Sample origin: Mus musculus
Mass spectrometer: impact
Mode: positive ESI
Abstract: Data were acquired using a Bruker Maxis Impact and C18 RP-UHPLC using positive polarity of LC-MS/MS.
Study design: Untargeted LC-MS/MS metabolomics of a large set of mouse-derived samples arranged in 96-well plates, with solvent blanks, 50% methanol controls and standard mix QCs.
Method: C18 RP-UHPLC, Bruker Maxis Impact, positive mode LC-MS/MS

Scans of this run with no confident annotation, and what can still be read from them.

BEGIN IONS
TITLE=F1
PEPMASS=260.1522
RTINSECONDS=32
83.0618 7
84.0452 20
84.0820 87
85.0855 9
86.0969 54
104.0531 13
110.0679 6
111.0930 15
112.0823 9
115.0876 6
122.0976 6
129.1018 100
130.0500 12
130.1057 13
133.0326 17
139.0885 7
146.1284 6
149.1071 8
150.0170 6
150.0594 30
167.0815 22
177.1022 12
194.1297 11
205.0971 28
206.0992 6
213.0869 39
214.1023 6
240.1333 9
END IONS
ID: Ion formula probably C12H22NO5+. The call may need more than this one scan. Much of the strong signal is not assigned to this ion.

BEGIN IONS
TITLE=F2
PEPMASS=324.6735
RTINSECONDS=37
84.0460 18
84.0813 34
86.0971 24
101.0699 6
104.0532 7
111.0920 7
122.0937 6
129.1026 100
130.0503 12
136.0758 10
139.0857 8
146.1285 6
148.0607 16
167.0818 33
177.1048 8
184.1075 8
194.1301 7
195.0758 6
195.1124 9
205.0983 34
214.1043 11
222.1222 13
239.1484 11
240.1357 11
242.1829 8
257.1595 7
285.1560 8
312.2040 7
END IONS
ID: Fragments with one fitting formula: 101.0699 C4H9N2O+, 86.0971 C5H12N+, 84.0813 C5H10N+, 84.0460 C4H6NO+. No confident formula. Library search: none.

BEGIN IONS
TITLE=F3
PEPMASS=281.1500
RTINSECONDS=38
72.0827 39 C4H10N+
84.0812 6 C5H10N+
91.0565 9
110.0718 4
112.0864 3
119.0486 14 C8H7O+
123.0448 26 C7H7O2+
123.0816 3
129.1009 3
136.0754 100 C8H10NO+
137.0775 6
147.0446 12 C9H7O2+
148.0468 4
163.0274 4
165.0552 45 C9H9O3+
182.0809 13 C9H12NO3+ loss of C5H9NO
201.0484 6
213.1327 3
219.0490 3
239.1497 3
END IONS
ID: C14H21N2O4+; most likely C14H20N2O4 as [M+H]+. No structure assigned. Likely class: Carboxylic acids and derivatives.
Ranked candidates for C14H20N2O4 [M+H]+: Val-Tyr, CC(C)C(N)C(=O)NC(Cc1ccc(O)cc1)C(=O)O 0.30 | CCCC(N)C(=O)NC(Cc1ccc(O)cc1)C(=O)O 0.04 | other 0.66

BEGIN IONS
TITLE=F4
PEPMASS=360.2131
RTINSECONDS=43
72.0821 32 C4H10N+
84.0812 5 C5H10N+
86.0977 100 C5H12N+
87.0972 6
110.0707 7 C5H8N3+
129.1004 12
130.0516 18 C5H8NO3+
147.0793 6
148.0595 66 C5H10NO4+
149.0625 4
162.0770 4 C6H12NO4+
175.1201 15
177.0278 5
185.1657 97 C10H21N2O+
186.1680 12
213.1596 11 C11H21N2O2+
247.1291 38 C10H19N2O5+
344.1773 4
END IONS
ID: Tentatively Ile-Val-Glu, CCC(C)C(N)C(=O)NC(C(=O)NC(CCC(=O)O)C(=O)O)C(C)C or a related isomer (C16H29N3O6, [M+H]+). Likely class: Polypeptides.
Ranked candidates for C16H29N3O6 [M+H]+: Leu-Val-Glu, CC(C)CC(N)C(=O)NC(C(=O)NC(CCC(=O)O)C(=O)O)C(C)C 0.18 | Ile-Val-Glu, CCC(C)C(N)C(=O)NC(C(=O)NC(CCC(=O)O)C(=O)O)C(C)C 0.09 | Val-Leu-Glu, CC(C)CC(NC(=O)C(N)C(C)C)C(=O)NC(CCC(=O)O)C(=O)O 0.04 | other 0.69

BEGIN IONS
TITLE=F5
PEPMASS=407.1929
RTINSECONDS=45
70.0673 24
83.0613 6 C4H7N2+
84.0461 16 C4H6NO+
101.0718 11 C4H9N2O+
115.0866 60 C5H11N2O+
129.0657 5 C5H9N2O2+
129.1031 5
136.0755 38 C8H10NO+
137.0779 7
153.1060 8
157.0607 9 C6H9N2O3+
165.0557 18 C9H9O3+
173.1278 12 C8H17N2O2+
182.0813 59 C9H12NO3+
183.0834 5
198.1249 37 C9H16N3O2+
202.0868 7 C12H12NO2+
226.1177 36 C10H16N3O3+
227.1216 6
246.1235 6 C13H16N3O2+
247.1079 40 C13H15N2O3+
248.1080 12 C17H14NO+
292.1288 100 C14H18N3O4+
293.1142 64 C14H17N2O5+
294.1186 10
310.1408 16 C14H20N3O5+ loss of C5H7NO
390.1676 8 C19H24N3O6+ loss of NH3
407.1939 8 precursor
END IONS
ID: [M+H]+ of C19H26N4O6; probably Pro-Gln-Tyr, NC(=O)CCC(NC(=O)C1CCCN1)C(=O)NC(Cc1ccc(O)cc1)C(=O)O or a near isomer. Likely class: Polypeptides.
Ranked candidates for C19H26N4O6 [M+H]+: Pro-Gln-Tyr, NC(=O)CCC(NC(=O)C1CCCN1)C(=O)NC(Cc1ccc(O)cc1)C(=O)O 0.79 | other 0.21

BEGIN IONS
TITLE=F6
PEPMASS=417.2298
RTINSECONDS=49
86.0978 9 C5H12N+
119.0505 10 C8H7O+
129.0674 7 C5H9N2O2+
129.1027 33
130.1066 6
136.0755 100 C8H10NO+
137.0800 17
143.1185 6 C7H15N2O+
144.0632 7
146.0942 5
147.0406 6 C4H7N2O4+
167.0812 6 C8H11N2O2+
169.1350 21 C9H17N2O+
181.0948 11
187.0723 6 C7H11N2O4+
187.1441 7 C9H19N2O2+
189.1220 6 C8H17N2O3+
197.1275 8 C10H17N2O2+
202.0887 6 C12H12NO2+
215.1386 10 C10H19N2O3+
239.1506 15
240.0974 6 C10H14N3O4+
240.1344 13 C11H18N3O3+
241.1359 5
286.1754 7 C13H24N3O4+
292.1221 8
350.1832 6
414.2724 7
END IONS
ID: Ion formula probably C18H33N4O7+. The call may need more than this one scan.

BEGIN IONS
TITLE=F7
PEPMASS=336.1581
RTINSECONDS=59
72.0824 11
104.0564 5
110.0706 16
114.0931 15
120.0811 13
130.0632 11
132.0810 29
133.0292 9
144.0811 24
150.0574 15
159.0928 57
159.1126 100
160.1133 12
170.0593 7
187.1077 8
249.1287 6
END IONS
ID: Fragments with one fitting formula: 114.0931 C6H12NO+, 72.0824 C4H10N+. Formula candidates: C13H26N3O5S+, score 0.16. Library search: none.

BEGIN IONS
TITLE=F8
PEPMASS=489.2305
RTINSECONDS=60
87.0561 17 C3H7N2O+
102.0561 25 C4H8NO2+
157.0610 41 C6H9N2O3+
166.0859 21 C9H12NO2+
171.0767 25 C7H11N2O3+
181.0610 26 C8H9N2O3+
183.0760 12 C8H11N2O3+
185.0564 18
187.1072 22 C8H15N2O3+
199.0712 36
200.1387 18 C9H18N3O2+
209.0569 21
212.0923 39
216.0984 100 C8H14N3O4+
226.0823 41 C9H12N3O4+
227.0668 35
229.1172 26
244.0931 98 C9H14N3O5+
245.0925 15 C13H13N2O3+
246.1458 28 C10H20N3O4+
282.0750 14
294.1458 20 C14H20N3O4+
324.0862 14
342.0959 16 C13H16N3O8+
358.1350 14 C13H20N5O7+
359.1219 33
368.1468 11 C16H22N3O7+
385.1741 18 C16H25N4O7+
END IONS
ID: Tentatively CCC(C)C(NC(=O)C(CC(N)=O)NC(=O)C(CCC(=O)O)NC(=O)C(N)CC(N)=O)C(=O)O or a related isomer (C19H32N6O9, [M+H]+).
Ranked candidates for C19H32N6O9 [M+H]+: CCC(C)C(NC(=O)C(CC(N)=O)NC(=O)C(CCC(=O)O)NC(=O)C(N)CC(N)=O)C(=O)O 0.25 | CC(C)CC(NC(=O)C(CC(N)=O)NC(=O)C(CCC(=O)O)NC(=O)C(N)CC(N)=O)C(=O)O (in silico) 0.08 | other 0.67

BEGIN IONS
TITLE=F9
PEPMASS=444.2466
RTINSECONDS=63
70.0670 5 C4H8N+
74.0611 4 C3H8NO+
84.0458 5 C4H6NO+
86.0978 3
119.0819 27 C4H11N2O2+
130.0498 11 C5H8NO3+
132.1020 5 C6H14NO2+
140.0716 4
147.0773 42 C5H11N2O3+
173.1282 23 C8H17N2O2+
178.0517 5 C9H8NO3+
195.0760 10 C9H11N2O3+
201.1248 3
202.1216 6
213.0861 4 C9H13N2O4+
219.1354 5 C9H19N2O4+
227.1025 9 C10H15N2O4+
230.1148 17 C9H16N3O4+
244.1293 100 C10H18N3O4+
245.1331 12
266.1470 3
329.1830 5 C14H25N4O5+
370.1588 4
END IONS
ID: Ion formula probably C19H34N5O7+.

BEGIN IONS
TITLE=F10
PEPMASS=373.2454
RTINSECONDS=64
84.0459 7 C4H6NO+
86.0977 69 C5H12N+
87.1002 5
88.0395 3
102.0558 5 C4H8NO2+
130.0505 86 C5H8NO3+
131.0535 6
132.1016 4
147.0764 100 C5H11N2O3+
148.0820 3
172.0588 4
181.0587 4
199.1806 24 C11H23N2O+
217.0812 11 C8H13N2O5+
227.1734 6 C12H23N2O2+
243.1353 10 C11H19N2O4+
260.1602 23 C11H22N3O4+
END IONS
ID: Tentatively Ile-Ile-Gln, CCC(C)C(N)C(=O)NC(C(=O)NC(CCC(N)=O)C(=O)O)C(C)CC or a related isomer (C17H32N4O5, [M+H]+). Likely class: Polypeptides.
Ranked candidates for C17H32N4O5 [M+H]+: Leu-Leu-Gln, CC(C)CC(N)C(=O)NC(CC(C)C)C(=O)NC(CCC(N)=O)C(=O)O 0.12 | Ile-Ile-Gln, CCC(C)C(N)C(=O)NC(C(=O)NC(CCC(N)=O)C(=O)O)C(C)CC 0.09 | Leu-Ile-Gln, CCC(C)C(NC(=O)C(N)CC(C)C)C(=O)NC(CCC(N)=O)C(=O)O 0.08 | Ile-Leu-Gln, CCC(C)C(N)C(=O)NC(CC(C)C)C(=O)NC(CCC(N)=O)C(=O)O 0.07 | other 0.64

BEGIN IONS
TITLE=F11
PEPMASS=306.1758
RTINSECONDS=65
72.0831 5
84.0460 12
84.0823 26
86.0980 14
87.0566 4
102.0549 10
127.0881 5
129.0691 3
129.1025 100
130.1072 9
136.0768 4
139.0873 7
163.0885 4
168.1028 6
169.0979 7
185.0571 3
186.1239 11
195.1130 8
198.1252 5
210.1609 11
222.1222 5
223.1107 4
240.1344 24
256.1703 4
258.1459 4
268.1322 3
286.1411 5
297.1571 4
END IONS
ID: Fragments with one fitting formula: 102.0549 C4H8NO2+, 86.0980 C5H12N+, 84.0823 C5H10N+, 84.0460 C4H6NO+. No confident formula. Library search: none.

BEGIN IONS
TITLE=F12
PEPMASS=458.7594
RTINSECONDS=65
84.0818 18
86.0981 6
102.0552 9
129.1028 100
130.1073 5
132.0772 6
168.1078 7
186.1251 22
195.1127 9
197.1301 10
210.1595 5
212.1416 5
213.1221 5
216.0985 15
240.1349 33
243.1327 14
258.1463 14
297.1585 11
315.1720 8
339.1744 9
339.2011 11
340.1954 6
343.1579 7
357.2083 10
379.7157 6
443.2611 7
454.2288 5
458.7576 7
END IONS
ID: Fragments with one fitting formula: 102.0552 C4H8NO2+, 86.0981 C5H12N+, 84.0818 C5H10N+. No confident formula. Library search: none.

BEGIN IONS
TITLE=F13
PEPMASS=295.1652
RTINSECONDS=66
84.0454 22 C4H6NO+
86.0974 22 C5H12N+
102.0545 8 C4H8NO2+
103.0561 4
120.0812 100
121.0853 7
123.0454 3
136.0643 15
149.0598 5 C9H9O2+
165.0526 7
166.0863 24 C9H12NO2+
186.0909 5 C12H12NO+
231.1125 7 C13H15N2O2+ loss of C2H8O2
END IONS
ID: C15H23N2O4+; most likely C15H22N2O4 as [M+H]+. No structure assigned. Likely class: Carboxylic acids and derivatives.
Ranked candidates for C15H22N2O4 [M+H]+: H-Leu-Tyr-OH, CC(C)CC(N)C(=O)NC(Cc1ccc(O)cc1)C(=O)O 0.12 | Ile-Tyr, CCC(C)C(N)C(=O)NC(Cc1ccc(O)cc1)C(=O)O 0.03 | other 0.85

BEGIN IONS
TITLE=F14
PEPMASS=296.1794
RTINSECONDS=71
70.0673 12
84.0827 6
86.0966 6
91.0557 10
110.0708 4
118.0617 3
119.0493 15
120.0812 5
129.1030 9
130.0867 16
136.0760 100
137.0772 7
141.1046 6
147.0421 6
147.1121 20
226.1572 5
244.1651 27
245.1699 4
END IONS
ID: Fragments with one fitting formula: 86.0966 C5H12N+, 84.0827 C5H10N+. No confident formula. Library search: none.

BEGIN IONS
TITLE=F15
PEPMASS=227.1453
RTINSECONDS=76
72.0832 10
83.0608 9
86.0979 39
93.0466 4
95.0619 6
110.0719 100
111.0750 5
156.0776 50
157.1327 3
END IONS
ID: No confident formula. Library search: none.
